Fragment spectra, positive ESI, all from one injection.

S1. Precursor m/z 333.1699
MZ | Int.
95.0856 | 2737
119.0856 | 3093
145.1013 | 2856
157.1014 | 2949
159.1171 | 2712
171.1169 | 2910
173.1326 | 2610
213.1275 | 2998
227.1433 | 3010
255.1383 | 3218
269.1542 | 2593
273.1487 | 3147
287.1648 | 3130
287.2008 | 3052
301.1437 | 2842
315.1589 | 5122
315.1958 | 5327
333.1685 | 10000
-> Composition C19H25O5+; not identified further. Eluted at 514 s.
Peak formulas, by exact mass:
- 95.0856 = C7H11+
- 119.0856 = C9H11+
- 145.1013 = C11H13+
- 157.1014 = C12H13+
- 159.1171 = C12H15+
- 171.1169 = C13H15+
- 173.1326 = C13H17+
- 213.1275 = C15H17O+
- 227.1433 = C16H19O+
- 255.1383 = C17H19O2+
- 269.1542 = C18H21O2+
- 273.1487 = C17H21O3+
- 287.1648 = C18H23O3+
- 301.1437 = C18H21O4+
- 315.1589 = C19H23O4+
- 333.1685 = C19H25O5+ (precursor)

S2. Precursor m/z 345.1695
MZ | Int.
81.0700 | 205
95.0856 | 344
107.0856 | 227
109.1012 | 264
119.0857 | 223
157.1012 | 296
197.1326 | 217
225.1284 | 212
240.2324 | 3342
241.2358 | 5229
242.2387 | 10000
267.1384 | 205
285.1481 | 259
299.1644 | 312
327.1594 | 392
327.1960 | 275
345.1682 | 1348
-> Composition C20H25O5+; not identified further. A better scan would help confirm this. Much of the strong signal is not assigned to this ion. Eluted at 515 s.

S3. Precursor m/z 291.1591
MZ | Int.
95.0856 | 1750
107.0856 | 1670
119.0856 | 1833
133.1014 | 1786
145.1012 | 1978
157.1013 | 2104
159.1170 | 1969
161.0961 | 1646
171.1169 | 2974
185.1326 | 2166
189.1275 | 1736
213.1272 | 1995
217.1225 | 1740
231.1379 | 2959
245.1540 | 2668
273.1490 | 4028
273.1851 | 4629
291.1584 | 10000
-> Composition C17H23O4+; not identified further. Eluted at 517 s.
Peak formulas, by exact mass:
- 95.0856 = C7H11+
- 107.0856 = C8H11+
- 119.0856 = C9H11+
- 133.1014 = C10H13+
- 145.1012 = C11H13+
- 157.1013 = C12H13+
- 159.1170 = C12H15+
- 161.0961 = C11H13O+
- 171.1169 = C13H15+
- 185.1326 = C14H17+
- 189.1275 = C13H17O+
- 213.1272 = C15H17O+
- 217.1225 = C14H17O2+
- 231.1379 = C15H19O2+
- 245.1540 = C16H21O2+
- 273.1490 = C17H21O3+
- 291.1584 = C17H23O4+ (precursor)

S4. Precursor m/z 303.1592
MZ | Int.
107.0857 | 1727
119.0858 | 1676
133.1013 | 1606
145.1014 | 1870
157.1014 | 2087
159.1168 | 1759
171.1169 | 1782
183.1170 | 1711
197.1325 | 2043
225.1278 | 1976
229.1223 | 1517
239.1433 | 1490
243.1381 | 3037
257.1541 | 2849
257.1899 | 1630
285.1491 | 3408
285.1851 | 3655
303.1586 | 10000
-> Composition C18H23O4+; not identified further. Eluted at 518 s.
Peak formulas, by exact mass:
- 107.0857 = C8H11+
- 119.0858 = C9H11+
- 133.1013 = C10H13+
- 145.1014 = C11H13+
- 157.1014 = C12H13+
- 159.1168 = C12H15+
- 171.1169 = C13H15+
- 183.1170 = C14H15+
- 197.1325 = C15H17+
- 225.1278 = C16H17O+
- 229.1223 = C15H17O2+
- 239.1433 = C17H19O+
- 243.1381 = C16H19O2+
- 257.1541 = C17H21O2+
- 285.1491 = C18H21O3+
- 303.1586 = C18H23O4+ (precursor)

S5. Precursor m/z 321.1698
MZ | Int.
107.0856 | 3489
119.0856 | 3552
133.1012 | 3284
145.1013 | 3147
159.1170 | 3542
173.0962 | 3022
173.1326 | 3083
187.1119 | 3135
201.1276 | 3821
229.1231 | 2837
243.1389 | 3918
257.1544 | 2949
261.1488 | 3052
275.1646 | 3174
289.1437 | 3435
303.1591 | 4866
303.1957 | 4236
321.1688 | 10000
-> Likely formula C18H24O5 ([M+H]+, ion C18H25O5+). Eluted at 519 s.
Peak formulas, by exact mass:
- 107.0856 = C8H11+
- 119.0856 = C9H11+
- 133.1012 = C10H13+
- 145.1013 = C11H13+
- 159.1170 = C12H15+
- 173.0962 = C12H13O+
- 173.1326 = C13H17+
- 187.1119 = C13H15O+
- 201.1276 = C14H17O+
- 229.1231 = C15H17O2+
- 243.1389 = C16H19O2+
- 257.1544 = C17H21O2+
- 261.1488 = C16H21O3+
- 275.1646 = C17H23O3+
- 289.1437 = C17H21O4+
- 303.1591 = C18H23O4+
- 321.1688 = C18H25O5+ (precursor)

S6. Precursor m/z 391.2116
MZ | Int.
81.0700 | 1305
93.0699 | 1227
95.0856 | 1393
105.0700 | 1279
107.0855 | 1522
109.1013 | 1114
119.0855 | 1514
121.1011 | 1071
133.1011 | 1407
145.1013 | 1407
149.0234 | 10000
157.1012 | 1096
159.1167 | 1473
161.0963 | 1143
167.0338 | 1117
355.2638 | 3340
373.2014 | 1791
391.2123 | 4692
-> Likely formula C22H30O6 ([M+H]+, ion C22H31O6+). Eluted at 526 s.
Peak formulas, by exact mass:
- 81.0700 = C6H9+
- 93.0699 = C7H9+
- 95.0856 = C7H11+
- 105.0700 = C8H9+
- 107.0855 = C8H11+
- 109.1013 = C8H13+
- 119.0855 = C9H11+
- 121.1011 = C9H13+
- 133.1011 = C10H13+
- 145.1013 = C11H13+
- 149.0234 = C8H5O3+
- 157.1012 = C12H13+
- 159.1167 = C12H15+
- 161.0963 = C11H13O+
- 167.0338 = C8H7O4+
- 373.2014 = C22H29O5+
- 391.2123 = C22H31O6+ (precursor)

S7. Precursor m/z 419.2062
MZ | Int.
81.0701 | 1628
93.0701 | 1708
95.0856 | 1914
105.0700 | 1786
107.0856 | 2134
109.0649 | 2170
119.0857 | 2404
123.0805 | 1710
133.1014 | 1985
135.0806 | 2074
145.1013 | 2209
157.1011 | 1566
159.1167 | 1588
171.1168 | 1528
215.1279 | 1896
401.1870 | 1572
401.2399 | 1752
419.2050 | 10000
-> Likely formula C23H30O7 ([M+H]+, ion C23H31O7+). Eluted at 528 s.
Peak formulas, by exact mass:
- 81.0701 = C6H9+
- 93.0701 = C7H9+
- 95.0856 = C7H11+
- 105.0700 = C8H9+
- 107.0856 = C8H11+
- 109.0649 = C7H9O+
- 119.0857 = C9H11+
- 123.0805 = C8H11O+
- 133.1014 = C10H13+
- 135.0806 = C9H11O+
- 145.1013 = C11H13+
- 157.1011 = C12H13+
- 159.1167 = C12H15+
- 171.1168 = C13H15+
- 215.1279 = C11H19O4+
- 419.2050 = C23H31O7+ (precursor)

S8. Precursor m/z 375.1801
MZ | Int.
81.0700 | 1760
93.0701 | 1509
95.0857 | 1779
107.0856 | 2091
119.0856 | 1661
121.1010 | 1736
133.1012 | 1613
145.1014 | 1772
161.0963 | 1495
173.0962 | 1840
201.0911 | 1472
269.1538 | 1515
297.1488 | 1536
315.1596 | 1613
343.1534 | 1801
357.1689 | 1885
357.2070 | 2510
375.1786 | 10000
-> Composition C21H27O6+; not identified further. Eluted at 532 s.
Peak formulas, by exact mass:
- 81.0700 = C6H9+
- 93.0701 = C7H9+
- 95.0857 = C7H11+
- 107.0856 = C8H11+
- 119.0856 = C9H11+
- 121.1010 = C9H13+
- 133.1012 = C10H13+
- 145.1014 = C11H13+
- 161.0963 = C11H13O+
- 173.0962 = C12H13O+
- 201.0911 = C13H13O2+
- 269.1538 = C18H21O2+
- 297.1488 = C19H21O3+
- 315.1596 = C19H23O4+
- 343.1534 = C20H23O5+
- 357.1689 = C21H25O5+
- 375.1786 = C21H27O6+ (precursor)

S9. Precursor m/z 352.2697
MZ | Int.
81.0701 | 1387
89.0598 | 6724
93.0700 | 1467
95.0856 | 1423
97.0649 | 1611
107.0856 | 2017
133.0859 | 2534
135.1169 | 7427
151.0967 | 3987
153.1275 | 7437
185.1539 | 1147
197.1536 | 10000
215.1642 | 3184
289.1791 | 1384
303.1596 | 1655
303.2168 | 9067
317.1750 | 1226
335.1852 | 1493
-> Likely formula C17H34O6 ([M+NH4]+, ion C17H38NO6+). Class: Fatty Acyls. Eluted at 533 s.
Peak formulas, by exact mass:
- 81.0701 = C6H9+
- 89.0598 = C4H9O2+
- 93.0700 = C7H9+
- 95.0856 = C7H11+
- 97.0649 = C6H9O+
- 107.0856 = C8H11+
- 133.0859 = C6H13O3+
- 135.1169 = C10H15+
- 151.0967 = C6H15O4+
- 153.1275 = C10H17O+
- 185.1539 = C11H21O2+
- 303.2168 = C16H31O5+

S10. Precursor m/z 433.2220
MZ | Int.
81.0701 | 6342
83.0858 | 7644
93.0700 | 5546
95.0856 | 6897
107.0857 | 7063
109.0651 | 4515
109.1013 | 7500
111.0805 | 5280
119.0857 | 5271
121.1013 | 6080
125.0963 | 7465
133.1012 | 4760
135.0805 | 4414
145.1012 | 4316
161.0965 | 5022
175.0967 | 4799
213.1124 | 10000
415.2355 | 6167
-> Tentative composition C24H33O7+. Eluted at 534 s.
Peak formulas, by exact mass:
- 81.0701 = C6H9+
- 83.0858 = C6H11+
- 93.0700 = C7H9+
- 95.0856 = C7H11+
- 107.0857 = C8H11+
- 109.0651 = C7H9O+
- 109.1013 = C8H13+
- 111.0805 = C7H11O+
- 119.0857 = C9H11+
- 121.1013 = C9H13+
- 125.0963 = C8H13O+
- 133.1012 = C10H13+
- 135.0805 = C9H11O+
- 145.1012 = C11H13+
- 161.0965 = C11H13O+
- 175.0967 = C8H15O4+
- 213.1124 = C11H17O4+

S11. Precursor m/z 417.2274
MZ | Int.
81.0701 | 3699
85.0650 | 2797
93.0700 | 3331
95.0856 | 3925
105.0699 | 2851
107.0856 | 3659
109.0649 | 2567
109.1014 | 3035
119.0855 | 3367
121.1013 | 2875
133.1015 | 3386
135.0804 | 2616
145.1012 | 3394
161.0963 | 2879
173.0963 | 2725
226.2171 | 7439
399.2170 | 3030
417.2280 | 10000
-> Composition C24H33O6+; not identified further. Eluted at 538 s.
Peak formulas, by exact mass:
- 81.0701 = C6H9+
- 85.0650 = C5H9O+
- 93.0700 = C7H9+
- 95.0856 = C7H11+
- 105.0699 = C8H9+
- 107.0856 = C8H11+
- 109.0649 = C7H9O+
- 109.1014 = C8H13+
- 119.0855 = C9H11+
- 121.1013 = C9H13+
- 133.1015 = C10H13+
- 135.0804 = C9H11O+
- 145.1012 = C11H13+
- 161.0963 = C11H13O+
- 173.0963 = C12H13O+
- 399.2170 = C24H31O5+
- 417.2280 = C24H33O6+ (precursor)

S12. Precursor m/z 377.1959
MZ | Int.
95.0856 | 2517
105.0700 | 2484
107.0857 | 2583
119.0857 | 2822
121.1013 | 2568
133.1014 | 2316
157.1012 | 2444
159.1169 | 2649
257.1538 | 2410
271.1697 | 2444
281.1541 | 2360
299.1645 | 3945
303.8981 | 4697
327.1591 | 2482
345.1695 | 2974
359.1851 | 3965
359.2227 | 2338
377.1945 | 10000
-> Likely formula C21H28O6 ([M+H]+, ion C21H29O6+). Class: Prenol lipids. Eluted at 539 s.
Peak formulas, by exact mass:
- 95.0856 = C7H11+
- 105.0700 = C8H9+
- 107.0857 = C8H11+
- 119.0857 = C9H11+
- 121.1013 = C9H13+
- 133.1014 = C10H13+
- 157.1012 = C12H13+
- 159.1169 = C12H15+
- 257.1538 = C17H21O2+
- 271.1697 = C18H23O2+
- 281.1541 = C19H21O2+
- 299.1645 = C19H23O3+
- 327.1591 = C20H23O4+
- 345.1695 = C20H25O5+
- 359.1851 = C21H27O5+
- 377.1945 = C21H29O6+ (precursor)

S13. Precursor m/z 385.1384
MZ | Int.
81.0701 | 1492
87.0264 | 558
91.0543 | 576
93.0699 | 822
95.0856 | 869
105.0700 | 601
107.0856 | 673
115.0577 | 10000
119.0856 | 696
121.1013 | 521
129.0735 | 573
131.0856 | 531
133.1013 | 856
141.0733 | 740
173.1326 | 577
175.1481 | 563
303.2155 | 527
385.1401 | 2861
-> Fragments with one fitting formula: 173.1326 C13H17+, 133.1013 C10H13+, 131.0856 C10H11+, 121.1013 C9H13+, 119.0856 C9H11+, 107.0856 C8H11+, 105.0700 C8H9+, 95.0856 C7H11+, 93.0699 C7H9+, 91.0543 C7H7+, 81.0701 C6H9+. No confident formula. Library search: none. Eluted at 539 s.

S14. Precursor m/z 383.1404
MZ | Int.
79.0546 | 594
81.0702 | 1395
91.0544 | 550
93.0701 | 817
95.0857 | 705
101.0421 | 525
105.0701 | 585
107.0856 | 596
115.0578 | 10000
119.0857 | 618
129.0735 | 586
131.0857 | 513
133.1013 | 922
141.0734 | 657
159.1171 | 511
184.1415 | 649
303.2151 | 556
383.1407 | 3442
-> Fragments with one fitting formula: 159.1171 C12H15+, 133.1013 C10H13+, 131.0857 C10H11+, 119.0857 C9H11+, 107.0856 C8H11+, 105.0701 C8H9+, 95.0857 C7H11+, 93.0701 C7H9+, 91.0544 C7H7+, 81.0702 C6H9+, 79.0546 C6H7+. No confident formula. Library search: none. Eluted at 541 s.

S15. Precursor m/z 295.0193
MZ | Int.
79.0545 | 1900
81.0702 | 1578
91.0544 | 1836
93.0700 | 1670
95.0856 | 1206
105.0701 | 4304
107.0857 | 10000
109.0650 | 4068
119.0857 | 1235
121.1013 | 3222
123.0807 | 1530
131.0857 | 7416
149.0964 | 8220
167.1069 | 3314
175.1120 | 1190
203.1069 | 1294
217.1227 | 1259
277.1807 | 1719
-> Fragments with one fitting formula: 93.0700 C7H9+, 91.0544 C7H7+, 81.0702 C6H9+, 79.0545 C6H7+. No confident formula. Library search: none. Eluted at 548 s.

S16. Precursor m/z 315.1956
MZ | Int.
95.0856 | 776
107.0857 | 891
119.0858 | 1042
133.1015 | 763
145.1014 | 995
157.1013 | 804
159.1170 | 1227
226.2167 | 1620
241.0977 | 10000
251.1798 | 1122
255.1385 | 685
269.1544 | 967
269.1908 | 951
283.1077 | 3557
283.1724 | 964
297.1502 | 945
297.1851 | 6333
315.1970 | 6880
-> Composition C20H27O3+; not identified further. Eluted at 548 s.

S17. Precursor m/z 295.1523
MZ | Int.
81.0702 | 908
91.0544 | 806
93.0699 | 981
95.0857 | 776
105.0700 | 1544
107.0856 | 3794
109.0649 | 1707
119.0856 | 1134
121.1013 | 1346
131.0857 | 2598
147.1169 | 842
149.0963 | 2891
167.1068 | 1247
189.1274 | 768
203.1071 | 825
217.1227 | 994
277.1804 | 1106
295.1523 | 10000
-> Likely formula C14H24O5 ([M+Na]+, ion C14H24NaO5+). Another ion of the same compound would help confirm this. Eluted at 549 s.
Peak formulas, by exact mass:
- 81.0702 = C6H9+
- 91.0544 = C7H7+
- 93.0699 = C7H9+
- 95.0857 = C7H11+
- 105.0700 = C8H9+
- 107.0856 = C8H11+
- 109.0649 = C7H9O+
- 119.0856 = C9H11+
- 121.1013 = C9H13+
- 131.0857 = C10H11+
- 147.1169 = C11H15+
- 149.0963 = C10H13O+
- 167.1068 = C10H15O2+
- 189.1274 = C13H17O+
- 203.1071 = C13H15O2+
- 217.1227 = C14H17O2+
- 295.1523 = C14H24NaO5+ (precursor)

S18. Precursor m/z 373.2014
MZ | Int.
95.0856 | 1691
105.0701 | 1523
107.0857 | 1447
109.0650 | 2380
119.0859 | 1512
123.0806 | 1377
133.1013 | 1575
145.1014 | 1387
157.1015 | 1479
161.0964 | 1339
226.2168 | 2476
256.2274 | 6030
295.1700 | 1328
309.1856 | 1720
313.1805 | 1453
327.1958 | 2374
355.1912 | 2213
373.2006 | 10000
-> Composition C22H29O5+; not identified further. Eluted at 552 s.
Candidates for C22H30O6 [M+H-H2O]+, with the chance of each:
- Neoquassin, COC1=CC(C)C2CC3OC(O)CC4C(C)=C(OC)C(=O)C(C2(C)C1=O)C34C: 30%
- Picrasin D, COC1=CC(C)C2CC3OC(=O)CC4C(C)C5OCOC5C(C2(C)C1=O)C34C: 4%
- something else: 66%
Peak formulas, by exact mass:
- 95.0856 = C7H11+
- 105.0701 = C8H9+
- 107.0857 = C8H11+
- 109.0650 = C7H9O+
- 119.0859 = C9H11+
- 123.0806 = C8H11O+
- 133.1013 = C10H13+
- 145.1014 = C11H13+
- 157.1015 = C12H13+
- 161.0964 = C11H13O+
- 295.1700 = C20H23O2+
- 309.1856 = C21H25O2+
- 313.1805 = C20H25O3+
- 327.1958 = C21H27O3+
- 355.1912 = C22H27O4+
- 373.2006 = C22H29O5+ (precursor)

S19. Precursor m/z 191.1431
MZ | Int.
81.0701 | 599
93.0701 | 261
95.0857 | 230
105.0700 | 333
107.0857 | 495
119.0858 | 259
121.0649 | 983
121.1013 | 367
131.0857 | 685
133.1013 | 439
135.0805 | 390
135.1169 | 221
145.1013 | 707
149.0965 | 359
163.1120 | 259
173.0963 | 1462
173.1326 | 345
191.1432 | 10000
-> Composition C13H19O+; not identified further. Eluted at 555 s.
Peak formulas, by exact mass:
- 81.0701 = C6H9+
- 93.0701 = C7H9+
- 95.0857 = C7H11+
- 105.0700 = C8H9+
- 107.0857 = C8H11+
- 119.0858 = C9H11+
- 121.0649 = C8H9O+
- 121.1013 = C9H13+
- 131.0857 = C10H11+
- 133.1013 = C10H13+
- 135.0805 = C9H11O+
- 135.1169 = C10H15+
- 145.1013 = C11H13+
- 149.0965 = C10H13O+
- 163.1120 = C11H15O+
- 173.1326 = C13H17+
- 191.1432 = C13H19O+ (precursor)

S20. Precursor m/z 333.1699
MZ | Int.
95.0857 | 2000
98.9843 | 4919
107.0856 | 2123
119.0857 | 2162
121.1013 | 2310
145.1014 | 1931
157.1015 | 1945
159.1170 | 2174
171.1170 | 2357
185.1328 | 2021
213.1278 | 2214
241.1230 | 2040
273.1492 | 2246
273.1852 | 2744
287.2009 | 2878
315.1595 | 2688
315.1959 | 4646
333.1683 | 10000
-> Composition C19H25O5+; not identified further. A better scan would help confirm this. Eluted at 559 s.
Candidates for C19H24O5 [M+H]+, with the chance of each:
- CCOc1ccc(C2C(C(C)=O)C(=O)CC(C)(O)C2C(C)=O)cc1: 12%
- something else: 88%
Peak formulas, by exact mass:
- 95.0857 = C7H11+
- 107.0856 = C8H11+
- 119.0857 = C9H11+
- 121.1013 = C9H13+
- 145.1014 = C11H13+
- 157.1015 = C12H13+
- 159.1170 = C12H15+
- 171.1170 = C13H15+
- 185.1328 = C14H17+
- 213.1278 = C15H17O+
- 241.1230 = C16H17O2+
- 273.1492 = C17H21O3+
- 315.1595 = C19H23O4+
- 333.1683 = C19H25O5+ (precursor)

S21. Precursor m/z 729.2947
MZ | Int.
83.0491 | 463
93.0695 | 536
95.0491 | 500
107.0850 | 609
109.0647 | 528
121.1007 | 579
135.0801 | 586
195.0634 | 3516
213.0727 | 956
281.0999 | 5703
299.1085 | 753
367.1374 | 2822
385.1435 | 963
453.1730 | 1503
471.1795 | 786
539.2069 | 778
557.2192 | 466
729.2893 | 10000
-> Fragments with one fitting formula: 135.0801 C9H11O+, 121.1007 C9H13+, 109.0647 C7H9O+, 95.0491 C6H7O+, 93.0695 C7H9+, 83.0491 C5H7O+. No confident formula. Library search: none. Eluted at 564 s.

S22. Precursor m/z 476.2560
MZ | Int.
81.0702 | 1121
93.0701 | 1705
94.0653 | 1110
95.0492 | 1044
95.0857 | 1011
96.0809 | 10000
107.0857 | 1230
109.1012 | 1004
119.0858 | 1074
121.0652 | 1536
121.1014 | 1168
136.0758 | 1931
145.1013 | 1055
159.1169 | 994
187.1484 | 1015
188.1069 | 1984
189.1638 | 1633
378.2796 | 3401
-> Neutral losses: H3PO4 to 378.2796. Fragments with one fitting formula: 159.1169 C12H15+, 145.1013 C11H13+, 136.0758 C8H10NO+, 121.1014 C9H13+, 121.0652 C8H9O+, 119.0858 C9H11+, 109.1012 C8H13+, 107.0857 C8H11+, 96.0809 C6H10N+, 95.0857 C7H11+, 95.0492 C6H7O+, 94.0653 C6H8N+, 93.0701 C7H9+, 81.0702 C6H9+. Tentative formulas, best first: C26H39NO5P+ (score 0.33, explains 100%). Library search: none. Eluted at 571 s.

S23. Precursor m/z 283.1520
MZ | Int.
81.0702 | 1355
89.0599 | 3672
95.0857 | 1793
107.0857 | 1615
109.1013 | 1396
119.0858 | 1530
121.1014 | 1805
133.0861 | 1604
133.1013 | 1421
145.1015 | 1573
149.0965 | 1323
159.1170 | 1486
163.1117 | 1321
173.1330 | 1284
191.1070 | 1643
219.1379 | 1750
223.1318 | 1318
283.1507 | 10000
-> Tentative composition C13H24NaO5+. Another ion of the same compound would help confirm this. Eluted at 574 s.
Peak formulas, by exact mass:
- 81.0702 = C6H9+
- 89.0599 = C4H9O2+
- 95.0857 = C7H11+
- 107.0857 = C8H11+
- 109.1013 = C8H13+
- 119.0858 = C9H11+
- 121.1014 = C9H13+
- 133.0861 = C6H13O3+
- 133.1013 = C10H13+
- 145.1015 = C11H13+
- 149.0965 = C10H13O+
- 159.1170 = C12H15+
- 163.1117 = C11H15O+
- 191.1070 = C12H15O2+
- 283.1507 = C13H24NaO5+ (precursor)

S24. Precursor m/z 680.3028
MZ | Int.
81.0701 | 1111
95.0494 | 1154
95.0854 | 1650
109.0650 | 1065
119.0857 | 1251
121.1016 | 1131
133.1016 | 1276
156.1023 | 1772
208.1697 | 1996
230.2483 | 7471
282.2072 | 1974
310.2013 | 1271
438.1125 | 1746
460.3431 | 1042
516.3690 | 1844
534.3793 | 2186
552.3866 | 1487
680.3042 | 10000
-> Fragments with one fitting formula: 156.1023 C8H14NO2+, 133.1016 C10H13+, 121.1016 C9H13+, 119.0857 C9H11+, 109.0650 C7H9O+, 95.0854 C7H11+, 95.0494 C6H7O+, 81.0701 C6H9+. No confident formula. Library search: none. Eluted at 575 s.

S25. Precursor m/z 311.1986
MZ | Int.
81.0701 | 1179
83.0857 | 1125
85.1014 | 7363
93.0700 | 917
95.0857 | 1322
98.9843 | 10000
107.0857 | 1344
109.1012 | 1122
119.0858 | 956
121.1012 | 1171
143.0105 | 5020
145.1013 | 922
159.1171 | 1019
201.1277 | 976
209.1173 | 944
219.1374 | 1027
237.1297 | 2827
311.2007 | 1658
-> Likely formula C14H31O5P ([M+H]+, ion C14H32O5P+). Eluted at 585 s.
Peak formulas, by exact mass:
- 81.0701 = C6H9+
- 83.0857 = C6H11+
- 85.1014 = C6H13+
- 93.0700 = C7H9+
- 95.0857 = C7H11+
- 98.9843 = H4O4P+
- 107.0857 = C8H11+
- 109.1012 = C8H13+
- 119.0858 = C9H11+
- 121.1012 = C9H13+
- 143.0105 = C2H8O5P+
- 145.1013 = C11H13+
- 159.1171 = C12H15+
- 311.2007 = C14H32O5P+ (precursor)

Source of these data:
Source given for the study: environmental samples
MS platform: Q Exactive
Material: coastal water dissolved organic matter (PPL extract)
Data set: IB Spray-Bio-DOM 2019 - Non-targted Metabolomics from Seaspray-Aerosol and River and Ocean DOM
